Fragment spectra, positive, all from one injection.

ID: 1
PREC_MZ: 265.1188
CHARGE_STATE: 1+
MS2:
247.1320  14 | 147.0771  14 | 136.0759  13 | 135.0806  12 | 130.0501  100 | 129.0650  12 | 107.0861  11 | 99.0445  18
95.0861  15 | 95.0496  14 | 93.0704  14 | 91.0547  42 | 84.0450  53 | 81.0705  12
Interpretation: Likely Phenylacetylglutamine, NC(=O)CCC(NC(=O)Cc1ccccc1)C(=O)O (C13H16N2O4, [M+H]+). Class: Carboxylic acids and derivatives. (p = 0.79). tR 1.8 min.
Peaks: 147.0771 = C5H11N2O3+ | 136.0759 = C8H10NO+ | 135.0806 = C9H11O+ | 130.0501 = C5H8NO3+ | 129.0650 = C5H9N2O2+ | 107.0861 = C8H11+ | 99.0445 = C5H7O2+ | 95.0861 = C7H11+ | 95.0496 = C6H7O+ | 93.0704 = C7H9+ | 91.0547 = C7H7+ benzyl/tropylium | 84.0450 = C4H6NO+ | 81.0705 = C6H9+
Chance of each structure for C13H16N2O4 [M+H]+: Phenylacetylglutamine, NC(=O)CCC(NC(=O)Cc1ccccc1)C(=O)O: 79% | not listed: 21%

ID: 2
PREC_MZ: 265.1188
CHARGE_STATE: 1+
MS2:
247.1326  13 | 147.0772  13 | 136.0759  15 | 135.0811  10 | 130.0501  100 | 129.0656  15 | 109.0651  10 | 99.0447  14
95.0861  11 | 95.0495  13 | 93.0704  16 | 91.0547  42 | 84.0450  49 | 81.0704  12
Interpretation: Likely Phenylacetylglutamine, NC(=O)CCC(NC(=O)Cc1ccccc1)C(=O)O (C13H16N2O4, [M+H]+). Class: Carboxylic acids and derivatives. (p = 0.77). tR 1.8 min.
Peaks: 147.0772 = C5H11N2O3+ | 136.0759 = C8H10NO+ | 135.0811 = C9H11O+ | 130.0501 = C5H8NO3+ | 129.0656 = C5H9N2O2+ | 109.0651 = C7H9O+ | 99.0447 = C5H7O2+ | 95.0861 = C7H11+ | 95.0495 = C6H7O+ | 93.0704 = C7H9+ | 91.0547 = C7H7+ benzyl/tropylium | 84.0450 = C4H6NO+ | 81.0704 = C6H9+
Chance of each structure for C13H16N2O4 [M+H]+: Phenylacetylglutamine, NC(=O)CCC(NC(=O)Cc1ccccc1)C(=O)O: 77% | C=NC(=O)CC(NC(=O)C=CC=CC=CC)C(=O)O (in silico): 3% | not listed: 20%

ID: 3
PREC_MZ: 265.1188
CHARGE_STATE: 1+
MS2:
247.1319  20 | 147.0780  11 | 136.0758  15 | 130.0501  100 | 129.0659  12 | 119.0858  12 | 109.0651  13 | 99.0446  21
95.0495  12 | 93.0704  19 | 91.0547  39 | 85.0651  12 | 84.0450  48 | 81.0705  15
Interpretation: Likely Phenylacetylglutamine, NC(=O)CCC(NC(=O)Cc1ccccc1)C(=O)O (C13H16N2O4, [M+H]+). Class: Carboxylic acids and derivatives. (p = 0.79). tR 1.8 min.
Peaks: 136.0758 = C8H10NO+ | 130.0501 = C5H8NO3+ | 129.0659 = C5H9N2O2+ | 119.0858 = C9H11+ | 109.0651 = C7H9O+ | 99.0446 = C5H7O2+ | 95.0495 = C6H7O+ | 93.0704 = C7H9+ | 91.0547 = C7H7+ benzyl/tropylium | 85.0651 = C5H9O+ | 84.0450 = C4H6NO+ | 81.0705 = C6H9+
Chance of each structure for C13H16N2O4 [M+H]+: Phenylacetylglutamine, NC(=O)CCC(NC(=O)Cc1ccccc1)C(=O)O: 79% | not listed: 21%

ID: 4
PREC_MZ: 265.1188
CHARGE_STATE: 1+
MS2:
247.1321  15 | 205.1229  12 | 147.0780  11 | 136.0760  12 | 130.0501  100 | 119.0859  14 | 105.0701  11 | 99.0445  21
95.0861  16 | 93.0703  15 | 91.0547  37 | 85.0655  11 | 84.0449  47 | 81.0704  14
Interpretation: Likely Phenylacetylglutamine, NC(=O)CCC(NC(=O)Cc1ccccc1)C(=O)O (C13H16N2O4, [M+H]+). Class: Carboxylic acids and derivatives. (p = 0.79). tR 1.8 min.
Peaks: 136.0760 = C8H10NO+ | 130.0501 = C5H8NO3+ | 119.0859 = C9H11+ | 105.0701 = C8H9+ | 99.0445 = C5H7O2+ | 95.0861 = C7H11+ | 93.0703 = C7H9+ | 91.0547 = C7H7+ benzyl/tropylium | 85.0655 = C5H9O+ | 84.0449 = C4H6NO+ | 81.0704 = C6H9+
Chance of each structure for C13H16N2O4 [M+H]+: Phenylacetylglutamine, NC(=O)CCC(NC(=O)Cc1ccccc1)C(=O)O: 79% | not listed: 21%

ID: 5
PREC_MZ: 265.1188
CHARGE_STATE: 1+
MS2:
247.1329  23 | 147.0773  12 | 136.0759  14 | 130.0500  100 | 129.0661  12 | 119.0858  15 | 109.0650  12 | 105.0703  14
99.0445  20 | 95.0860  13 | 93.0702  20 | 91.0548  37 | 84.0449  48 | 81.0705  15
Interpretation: Likely Phenylacetylglutamine, NC(=O)CCC(NC(=O)Cc1ccccc1)C(=O)O (C13H16N2O4, [M+H]+). Class: Carboxylic acids and derivatives. (p = 0.79). tR 1.8 min.
Peaks: 147.0773 = C5H11N2O3+ | 136.0759 = C8H10NO+ | 130.0500 = C5H8NO3+ | 129.0661 = C5H9N2O2+ | 119.0858 = C9H11+ | 109.0650 = C7H9O+ | 105.0703 = C8H9+ | 99.0445 = C5H7O2+ | 95.0860 = C7H11+ | 93.0702 = C7H9+ | 91.0548 = C7H7+ benzyl/tropylium | 84.0449 = C4H6NO+ | 81.0705 = C6H9+
Chance of each structure for C13H16N2O4 [M+H]+: Phenylacetylglutamine, NC(=O)CCC(NC(=O)Cc1ccccc1)C(=O)O: 79% | not listed: 21%

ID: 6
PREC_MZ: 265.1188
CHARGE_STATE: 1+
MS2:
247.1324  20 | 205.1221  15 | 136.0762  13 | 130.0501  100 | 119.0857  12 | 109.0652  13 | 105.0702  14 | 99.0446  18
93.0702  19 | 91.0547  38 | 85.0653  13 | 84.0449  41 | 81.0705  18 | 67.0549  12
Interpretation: Likely Phenylacetylglutamine, NC(=O)CCC(NC(=O)Cc1ccccc1)C(=O)O (C13H16N2O4, [M+H]+). Class: Carboxylic acids and derivatives. (p = 0.79). tR 1.8 min.
Peaks: 136.0762 = C8H10NO+ | 130.0501 = C5H8NO3+ | 119.0857 = C9H11+ | 109.0652 = C7H9O+ | 105.0702 = C8H9+ | 99.0446 = C5H7O2+ | 93.0702 = C7H9+ | 91.0547 = C7H7+ benzyl/tropylium | 85.0653 = C5H9O+ | 84.0449 = C4H6NO+ | 81.0705 = C6H9+ | 67.0549 = C5H7+
Chance of each structure for C13H16N2O4 [M+H]+: Phenylacetylglutamine, NC(=O)CCC(NC(=O)Cc1ccccc1)C(=O)O: 79% | NC(=O)CCC(NC(=O)C=CC1C=CC=C1)C(=O)O (in silico): 3% | not listed: 18%

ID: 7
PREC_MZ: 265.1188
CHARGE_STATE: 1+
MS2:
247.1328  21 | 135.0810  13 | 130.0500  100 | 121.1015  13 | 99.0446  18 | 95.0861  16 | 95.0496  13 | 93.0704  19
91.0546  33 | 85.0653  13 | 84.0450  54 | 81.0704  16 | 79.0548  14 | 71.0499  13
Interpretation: Likely Phenylacetylglutamine, NC(=O)CCC(NC(=O)Cc1ccccc1)C(=O)O (C13H16N2O4, [M+H]+). Class: Carboxylic acids and derivatives. (p = 0.79). tR 1.8 min.
Peaks: 135.0810 = C9H11O+ | 130.0500 = C5H8NO3+ | 121.1015 = C9H13+ | 99.0446 = C5H7O2+ | 95.0861 = C7H11+ | 95.0496 = C6H7O+ | 93.0704 = C7H9+ | 91.0546 = C7H7+ benzyl/tropylium | 85.0653 = C5H9O+ | 84.0450 = C4H6NO+ | 81.0704 = C6H9+ | 79.0548 = C6H7+ | 71.0499 = C4H7O+
Chance of each structure for C13H16N2O4 [M+H]+: Phenylacetylglutamine, NC(=O)CCC(NC(=O)Cc1ccccc1)C(=O)O: 79% | not listed: 21%

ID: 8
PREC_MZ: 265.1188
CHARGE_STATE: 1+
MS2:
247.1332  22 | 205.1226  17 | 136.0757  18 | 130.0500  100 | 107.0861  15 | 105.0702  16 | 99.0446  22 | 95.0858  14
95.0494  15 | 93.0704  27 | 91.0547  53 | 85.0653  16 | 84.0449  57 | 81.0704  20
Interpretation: Likely Phenylacetylglutamine, NC(=O)CCC(NC(=O)Cc1ccccc1)C(=O)O (C13H16N2O4, [M+H]+). Class: Carboxylic acids and derivatives. (p = 0.79). tR 1.8 min.
Peaks: 136.0757 = C8H10NO+ | 130.0500 = C5H8NO3+ | 107.0861 = C8H11+ | 105.0702 = C8H9+ | 99.0446 = C5H7O2+ | 95.0858 = C7H11+ | 95.0494 = C6H7O+ | 93.0704 = C7H9+ | 91.0547 = C7H7+ benzyl/tropylium | 85.0653 = C5H9O+ | 84.0449 = C4H6NO+ | 81.0704 = C6H9+
Chance of each structure for C13H16N2O4 [M+H]+: Phenylacetylglutamine, NC(=O)CCC(NC(=O)Cc1ccccc1)C(=O)O: 79% | not listed: 21%

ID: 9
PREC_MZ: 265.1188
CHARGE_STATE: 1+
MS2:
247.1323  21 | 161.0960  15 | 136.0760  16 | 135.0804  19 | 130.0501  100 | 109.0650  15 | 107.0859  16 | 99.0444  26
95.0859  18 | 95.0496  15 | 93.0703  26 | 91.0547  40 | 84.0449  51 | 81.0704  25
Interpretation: Likely Phenylacetylglutamine, NC(=O)CCC(NC(=O)Cc1ccccc1)C(=O)O (C13H16N2O4, [M+H]+). Class: Carboxylic acids and derivatives. (p = 0.77). tR 1.8 min.
Peaks: 161.0960 = C11H13O+ | 136.0760 = C8H10NO+ | 135.0804 = C9H11O+ | 130.0501 = C5H8NO3+ | 109.0650 = C7H9O+ | 107.0859 = C8H11+ | 99.0444 = C5H7O2+ | 95.0859 = C7H11+ | 95.0496 = C6H7O+ | 93.0703 = C7H9+ | 91.0547 = C7H7+ benzyl/tropylium | 84.0449 = C4H6NO+ | 81.0704 = C6H9+
Chance of each structure for C13H16N2O4 [M+H]+: Phenylacetylglutamine, NC(=O)CCC(NC(=O)Cc1ccccc1)C(=O)O: 77% | not listed: 23%

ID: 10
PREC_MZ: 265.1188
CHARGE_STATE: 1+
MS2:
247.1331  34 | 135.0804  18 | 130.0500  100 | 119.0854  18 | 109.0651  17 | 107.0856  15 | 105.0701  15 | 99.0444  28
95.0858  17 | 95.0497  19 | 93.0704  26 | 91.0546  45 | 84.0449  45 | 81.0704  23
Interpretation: Likely Phenylacetylglutamine, NC(=O)CCC(NC(=O)Cc1ccccc1)C(=O)O (C13H16N2O4, [M+H]+). Class: Carboxylic acids and derivatives. (p = 0.79). tR 1.9 min.
Peaks: 135.0804 = C9H11O+ | 130.0500 = C5H8NO3+ | 119.0854 = C9H11+ | 109.0651 = C7H9O+ | 107.0856 = C8H11+ | 105.0701 = C8H9+ | 99.0444 = C5H7O2+ | 95.0858 = C7H11+ | 95.0497 = C6H7O+ | 93.0704 = C7H9+ | 91.0546 = C7H7+ benzyl/tropylium | 84.0449 = C4H6NO+ | 81.0704 = C6H9+
Chance of each structure for C13H16N2O4 [M+H]+: Phenylacetylglutamine, NC(=O)CCC(NC(=O)Cc1ccccc1)C(=O)O: 79% | not listed: 21%

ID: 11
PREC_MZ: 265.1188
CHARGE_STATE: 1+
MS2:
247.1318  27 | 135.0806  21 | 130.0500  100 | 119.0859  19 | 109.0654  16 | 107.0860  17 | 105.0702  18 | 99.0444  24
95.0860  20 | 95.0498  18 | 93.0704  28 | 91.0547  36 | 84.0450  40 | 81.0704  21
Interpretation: Best ion formula, uncertain: C13H17N2O4+. (p = 0.58). tR 1.9 min.
Peaks: 135.0806 = C9H11O+ | 130.0500 = C5H8NO3+ | 119.0859 = C9H11+ | 109.0654 = C7H9O+ | 107.0860 = C8H11+ | 105.0702 = C8H9+ | 99.0444 = C5H7O2+ | 95.0860 = C7H11+ | 95.0498 = C6H7O+ | 93.0704 = C7H9+ | 91.0547 = C7H7+ | 84.0450 = C4H6NO+ | 81.0704 = C6H9+

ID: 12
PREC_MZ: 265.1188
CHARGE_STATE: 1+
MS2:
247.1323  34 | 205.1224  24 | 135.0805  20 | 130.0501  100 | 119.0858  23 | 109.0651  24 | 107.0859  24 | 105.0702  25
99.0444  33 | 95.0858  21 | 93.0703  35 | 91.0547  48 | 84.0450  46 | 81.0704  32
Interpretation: Tentatively Phenylacetylglutamine, NC(=O)CCC(NC(=O)Cc1ccccc1)C(=O)O (C13H16N2O4, [M+H]+). Class: Carboxylic acids and derivatives. (p = 0.68). tR 1.9 min.
Peaks: 135.0805 = C9H11O+ | 130.0501 = C5H8NO3+ | 119.0858 = C9H11+ | 109.0651 = C7H9O+ | 107.0859 = C8H11+ | 105.0702 = C8H9+ | 99.0444 = C5H7O2+ | 95.0858 = C7H11+ | 93.0703 = C7H9+ | 91.0547 = C7H7+ | 84.0450 = C4H6NO+ | 81.0704 = C6H9+
Chance of each structure for C13H16N2O4 [M+H]+: Phenylacetylglutamine, NC(=O)CCC(NC(=O)Cc1ccccc1)C(=O)O: 68% | not listed: 32%

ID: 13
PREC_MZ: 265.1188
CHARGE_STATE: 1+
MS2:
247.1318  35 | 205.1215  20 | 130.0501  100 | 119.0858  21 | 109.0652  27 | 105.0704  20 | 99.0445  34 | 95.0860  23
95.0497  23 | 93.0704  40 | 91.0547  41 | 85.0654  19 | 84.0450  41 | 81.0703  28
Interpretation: Likely Phenylacetylglutamine, NC(=O)CCC(NC(=O)Cc1ccccc1)C(=O)O (C13H16N2O4, [M+H]+). Class: Carboxylic acids and derivatives. A better scan would help confirm this. (p = 0.72). tR 1.9 min.
Peaks: 130.0501 = C5H8NO3+ | 119.0858 = C9H11+ | 109.0652 = C7H9O+ | 105.0704 = C8H9+ | 99.0445 = C5H7O2+ | 95.0860 = C7H11+ | 95.0497 = C6H7O+ | 93.0704 = C7H9+ | 91.0547 = C7H7+ benzyl/tropylium | 85.0654 = C5H9O+ | 84.0450 = C4H6NO+ | 81.0703 = C6H9+
Chance of each structure for C13H16N2O4 [M+H]+: Phenylacetylglutamine, NC(=O)CCC(NC(=O)Cc1ccccc1)C(=O)O: 72% | not listed: 28%

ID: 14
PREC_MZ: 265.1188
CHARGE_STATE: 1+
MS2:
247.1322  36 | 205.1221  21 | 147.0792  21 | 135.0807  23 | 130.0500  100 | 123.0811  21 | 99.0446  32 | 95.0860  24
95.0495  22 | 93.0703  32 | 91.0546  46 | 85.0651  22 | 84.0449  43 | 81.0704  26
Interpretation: Tentatively Phenylacetylglutamine, NC(=O)CCC(NC(=O)Cc1ccccc1)C(=O)O (C13H16N2O4, [M+H]+). Class: Carboxylic acids and derivatives. (p = 0.68). tR 1.9 min.
Peaks: 135.0807 = C9H11O+ | 130.0500 = C5H8NO3+ | 123.0811 = C8H11O+ | 99.0446 = C5H7O2+ | 95.0860 = C7H11+ | 95.0495 = C6H7O+ | 93.0703 = C7H9+ | 91.0546 = C7H7+ | 85.0651 = C5H9O+ | 84.0449 = C4H6NO+ | 81.0704 = C6H9+
Chance of each structure for C13H16N2O4 [M+H]+: Phenylacetylglutamine, NC(=O)CCC(NC(=O)Cc1ccccc1)C(=O)O: 68% | not listed: 32%

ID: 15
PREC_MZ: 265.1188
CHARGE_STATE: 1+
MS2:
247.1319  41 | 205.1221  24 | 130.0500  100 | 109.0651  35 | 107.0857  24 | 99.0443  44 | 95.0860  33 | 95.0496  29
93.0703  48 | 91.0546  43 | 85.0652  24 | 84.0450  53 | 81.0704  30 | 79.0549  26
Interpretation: Best ion formula, uncertain: C13H17N2O4+. (p = 0.58). tR 1.9 min.
Peaks: 130.0500 = C5H8NO3+ | 109.0651 = C7H9O+ | 107.0857 = C8H11+ | 99.0443 = C5H7O2+ | 95.0860 = C7H11+ | 95.0496 = C6H7O+ | 93.0703 = C7H9+ | 91.0546 = C7H7+ | 85.0652 = C5H9O+ | 84.0450 = C4H6NO+ | 81.0704 = C6H9+ | 79.0549 = C6H7+

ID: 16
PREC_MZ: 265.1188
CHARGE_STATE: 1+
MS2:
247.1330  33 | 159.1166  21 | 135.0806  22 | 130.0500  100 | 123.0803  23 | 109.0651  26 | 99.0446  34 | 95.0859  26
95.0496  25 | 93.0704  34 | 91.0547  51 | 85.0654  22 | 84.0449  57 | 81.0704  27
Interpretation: Best ion formula, uncertain: C13H17N2O4+. (p = 0.69). tR 1.9 min.
Peaks: 159.1166 = C12H15+ | 135.0806 = C9H11O+ | 130.0500 = C5H8NO3+ | 123.0803 = C8H11O+ | 109.0651 = C7H9O+ | 99.0446 = C5H7O2+ | 95.0859 = C7H11+ | 95.0496 = C6H7O+ | 93.0704 = C7H9+ | 91.0547 = C7H7+ | 85.0654 = C5H9O+ | 84.0449 = C4H6NO+ | 81.0704 = C6H9+
Chance of each structure for C13H16N2O4 [M+H]+: Phenylacetylglutamine, NC(=O)CCC(NC(=O)Cc1ccccc1)C(=O)O: 25% | not listed: 75%

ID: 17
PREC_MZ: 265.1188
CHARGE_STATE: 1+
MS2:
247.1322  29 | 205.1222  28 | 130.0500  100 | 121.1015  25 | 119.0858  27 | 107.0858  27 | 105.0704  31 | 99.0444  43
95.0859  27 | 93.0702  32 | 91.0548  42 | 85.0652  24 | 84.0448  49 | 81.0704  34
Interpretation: Likely Phenylacetylglutamine, NC(=O)CCC(NC(=O)Cc1ccccc1)C(=O)O (C13H16N2O4, [M+H]+). Class: Carboxylic acids and derivatives. A better scan would help confirm this. (p = 0.74). tR 1.9 min.
Peaks: 130.0500 = C5H8NO3+ | 121.1015 = C9H13+ | 119.0858 = C9H11+ | 107.0858 = C8H11+ | 105.0704 = C8H9+ | 99.0444 = C5H7O2+ | 95.0859 = C7H11+ | 93.0702 = C7H9+ | 91.0548 = C7H7+ benzyl/tropylium | 85.0652 = C5H9O+ | 84.0448 = C4H6NO+ | 81.0704 = C6H9+
Chance of each structure for C13H16N2O4 [M+H]+: Phenylacetylglutamine, NC(=O)CCC(NC(=O)Cc1ccccc1)C(=O)O: 74% | not listed: 26%

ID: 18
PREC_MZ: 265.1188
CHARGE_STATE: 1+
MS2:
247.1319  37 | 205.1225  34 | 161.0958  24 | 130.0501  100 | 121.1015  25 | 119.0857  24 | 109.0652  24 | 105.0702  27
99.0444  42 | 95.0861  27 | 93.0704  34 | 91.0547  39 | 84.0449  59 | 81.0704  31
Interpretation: Likely Phenylacetylglutamine, NC(=O)CCC(NC(=O)Cc1ccccc1)C(=O)O (C13H16N2O4, [M+H]+). Class: Carboxylic acids and derivatives. A better scan would help confirm this. (p = 0.73). tR 1.9 min.
Peaks: 161.0958 = C11H13O+ | 130.0501 = C5H8NO3+ | 121.1015 = C9H13+ | 119.0857 = C9H11+ | 109.0652 = C7H9O+ | 105.0702 = C8H9+ | 99.0444 = C5H7O2+ | 95.0861 = C7H11+ | 93.0704 = C7H9+ | 91.0547 = C7H7+ benzyl/tropylium | 84.0449 = C4H6NO+ | 81.0704 = C6H9+
Chance of each structure for C13H16N2O4 [M+H]+: Phenylacetylglutamine, NC(=O)CCC(NC(=O)Cc1ccccc1)C(=O)O: 73% | not listed: 27%

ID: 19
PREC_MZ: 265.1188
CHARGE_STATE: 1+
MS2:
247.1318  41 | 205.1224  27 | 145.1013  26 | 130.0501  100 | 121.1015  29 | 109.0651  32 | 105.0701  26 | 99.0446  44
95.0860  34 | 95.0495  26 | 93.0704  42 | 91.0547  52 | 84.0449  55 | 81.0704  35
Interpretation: Likely Phenylacetylglutamine, NC(=O)CCC(NC(=O)Cc1ccccc1)C(=O)O (C13H16N2O4, [M+H]+). Class: Carboxylic acids and derivatives. A better scan would help confirm this. (p = 0.73). tR 2.0 min.
Peaks: 145.1013 = C11H13+ | 130.0501 = C5H8NO3+ | 121.1015 = C9H13+ | 109.0651 = C7H9O+ | 105.0701 = C8H9+ | 99.0446 = C5H7O2+ | 95.0860 = C7H11+ | 95.0495 = C6H7O+ | 93.0704 = C7H9+ | 91.0547 = C7H7+ benzyl/tropylium | 84.0449 = C4H6NO+ | 81.0704 = C6H9+
Chance of each structure for C13H16N2O4 [M+H]+: Phenylacetylglutamine, NC(=O)CCC(NC(=O)Cc1ccccc1)C(=O)O: 73% | not listed: 27%

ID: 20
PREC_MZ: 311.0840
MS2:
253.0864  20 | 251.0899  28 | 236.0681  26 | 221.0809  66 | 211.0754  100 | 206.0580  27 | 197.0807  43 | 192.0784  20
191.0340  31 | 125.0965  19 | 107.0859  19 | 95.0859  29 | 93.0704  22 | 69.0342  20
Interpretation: Probably not a sample metabolite as such: calcium adduct ion, CaC16H17NO3+. A better scan would help confirm this. (p = 0.72). tR 2.0 min.

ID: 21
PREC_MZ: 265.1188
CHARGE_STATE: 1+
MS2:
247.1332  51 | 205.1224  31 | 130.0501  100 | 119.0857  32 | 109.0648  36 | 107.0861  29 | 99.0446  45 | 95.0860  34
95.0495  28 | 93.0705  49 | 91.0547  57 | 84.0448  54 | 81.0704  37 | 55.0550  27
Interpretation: Best ion formula, uncertain: C13H17N2O4+. (p = 0.57). tR 2.0 min.
Peaks: 130.0501 = C5H8NO3+ | 119.0857 = C9H11+ | 109.0648 = C7H9O+ | 107.0861 = C8H11+ | 99.0446 = C5H7O2+ | 95.0860 = C7H11+ | 95.0495 = C6H7O+ | 93.0705 = C7H9+ | 91.0547 = C7H7+ | 84.0448 = C4H6NO+ | 81.0704 = C6H9+ | 55.0550 = C4H7+

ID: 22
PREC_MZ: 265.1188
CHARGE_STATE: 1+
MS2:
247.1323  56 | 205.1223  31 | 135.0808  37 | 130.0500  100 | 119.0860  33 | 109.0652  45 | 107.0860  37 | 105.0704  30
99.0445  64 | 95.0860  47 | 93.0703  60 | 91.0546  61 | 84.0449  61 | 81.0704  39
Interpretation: Likely Phenylacetylglutamine, NC(=O)CCC(NC(=O)Cc1ccccc1)C(=O)O (C13H16N2O4, [M+H]+). Class: Carboxylic acids and derivatives. A better scan would help confirm this. (p = 0.72). tR 2.0 min.
Peaks: 135.0808 = C9H11O+ | 130.0500 = C5H8NO3+ | 119.0860 = C9H11+ | 109.0652 = C7H9O+ | 107.0860 = C8H11+ | 105.0704 = C8H9+ | 99.0445 = C5H7O2+ | 95.0860 = C7H11+ | 93.0703 = C7H9+ | 91.0546 = C7H7+ benzyl/tropylium | 84.0449 = C4H6NO+ | 81.0704 = C6H9+
Chance of each structure for C13H16N2O4 [M+H]+: Phenylacetylglutamine, NC(=O)CCC(NC(=O)Cc1ccccc1)C(=O)O: 72% | not listed: 28%

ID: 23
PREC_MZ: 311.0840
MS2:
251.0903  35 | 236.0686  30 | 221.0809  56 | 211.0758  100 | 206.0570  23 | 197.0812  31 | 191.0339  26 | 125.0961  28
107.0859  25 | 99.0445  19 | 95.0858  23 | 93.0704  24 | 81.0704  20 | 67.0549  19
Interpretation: Probably not a sample metabolite as such: calcium adduct ion, CaC16H17NO3+. A better scan would help confirm this. (p = 0.72). tR 2.0 min.

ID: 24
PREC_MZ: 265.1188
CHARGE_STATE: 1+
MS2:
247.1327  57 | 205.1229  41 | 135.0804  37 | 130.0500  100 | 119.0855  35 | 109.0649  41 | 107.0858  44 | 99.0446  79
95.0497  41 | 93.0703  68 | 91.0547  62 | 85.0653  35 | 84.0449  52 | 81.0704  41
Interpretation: Best ion formula, uncertain: C13H17N2O4+. (p = 0.55). tR 2.0 min.
Peaks: 135.0804 = C9H11O+ | 130.0500 = C5H8NO3+ | 119.0855 = C9H11+ | 109.0649 = C7H9O+ | 107.0858 = C8H11+ | 99.0446 = C5H7O2+ | 95.0497 = C6H7O+ | 93.0703 = C7H9+ | 91.0547 = C7H7+ | 85.0653 = C5H9O+ | 84.0449 = C4H6NO+ | 81.0704 = C6H9+

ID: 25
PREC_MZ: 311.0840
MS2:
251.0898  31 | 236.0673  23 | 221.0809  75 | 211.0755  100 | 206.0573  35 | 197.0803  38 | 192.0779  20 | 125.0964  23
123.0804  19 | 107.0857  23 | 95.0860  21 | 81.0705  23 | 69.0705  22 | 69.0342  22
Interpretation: Probably not a sample metabolite as such: calcium adduct ion, CaC16H17NO3+. A better scan would help confirm this. (p = 0.72). tR 2.0 min.

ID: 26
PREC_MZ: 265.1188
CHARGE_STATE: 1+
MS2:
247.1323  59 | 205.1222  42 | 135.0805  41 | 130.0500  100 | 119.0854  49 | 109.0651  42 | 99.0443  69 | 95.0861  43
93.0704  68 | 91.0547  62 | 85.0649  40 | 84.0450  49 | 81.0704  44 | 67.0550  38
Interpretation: Likely Phenylacetylglutamine, NC(=O)CCC(NC(=O)Cc1ccccc1)C(=O)O (C13H16N2O4, [M+H]+). Class: Carboxylic acids and derivatives. A better scan would help confirm this. (p = 0.74). tR 2.0 min.
Peaks: 135.0805 = C9H11O+ | 130.0500 = C5H8NO3+ | 119.0854 = C9H11+ | 109.0651 = C7H9O+ | 99.0443 = C5H7O2+ | 95.0861 = C7H11+ | 93.0704 = C7H9+ | 91.0547 = C7H7+ benzyl/tropylium | 85.0649 = C5H9O+ | 84.0450 = C4H6NO+ | 81.0704 = C6H9+ | 67.0550 = C5H7+
Chance of each structure for C13H16N2O4 [M+H]+: Phenylacetylglutamine, NC(=O)CCC(NC(=O)Cc1ccccc1)C(=O)O: 74% | not listed: 26%

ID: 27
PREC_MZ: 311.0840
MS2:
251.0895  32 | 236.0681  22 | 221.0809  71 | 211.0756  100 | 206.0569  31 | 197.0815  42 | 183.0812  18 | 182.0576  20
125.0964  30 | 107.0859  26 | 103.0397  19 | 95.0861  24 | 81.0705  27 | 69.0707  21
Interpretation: Probably not a sample metabolite as such: calcium adduct ion, CaC16H17NO3+. A better scan would help confirm this. (p = 0.72). tR 2.0 min.

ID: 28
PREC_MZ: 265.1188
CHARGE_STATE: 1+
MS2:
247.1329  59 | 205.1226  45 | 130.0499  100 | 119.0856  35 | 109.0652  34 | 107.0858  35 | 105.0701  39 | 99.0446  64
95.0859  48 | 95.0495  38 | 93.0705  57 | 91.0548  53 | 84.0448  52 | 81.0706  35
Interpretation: Likely Phenylacetylglutamine, NC(=O)CCC(NC(=O)Cc1ccccc1)C(=O)O (C13H16N2O4, [M+H]+). Class: Carboxylic acids and derivatives. A better scan would help confirm this. (p = 0.72). tR 2.0 min.
Peaks: 130.0499 = C5H8NO3+ | 119.0856 = C9H11+ | 109.0652 = C7H9O+ | 107.0858 = C8H11+ | 105.0701 = C8H9+ | 99.0446 = C5H7O2+ | 95.0859 = C7H11+ | 95.0495 = C6H7O+ | 93.0705 = C7H9+ | 91.0548 = C7H7+ benzyl/tropylium | 84.0448 = C4H6NO+ | 81.0706 = C6H9+
Chance of each structure for C13H16N2O4 [M+H]+: Phenylacetylglutamine, NC(=O)CCC(NC(=O)Cc1ccccc1)C(=O)O: 72% | not listed: 28%

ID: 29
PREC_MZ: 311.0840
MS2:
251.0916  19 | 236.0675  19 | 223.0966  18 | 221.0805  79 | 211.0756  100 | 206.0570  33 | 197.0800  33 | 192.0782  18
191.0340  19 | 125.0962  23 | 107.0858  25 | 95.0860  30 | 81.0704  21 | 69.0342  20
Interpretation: Probably not a sample metabolite as such: calcium adduct ion, CaC16H17NO3+. A better scan would help confirm this. (p = 0.72). tR 2.0 min.

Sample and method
Source given for the study: chemicals
Mass spectrometer: Q Exactive Plus
This injection: material: phenylacetyl L-glutamine; setting: Metal surface; dose: 10 uM; time: 10080 min
Study: Swabbing Project Massive Documents data
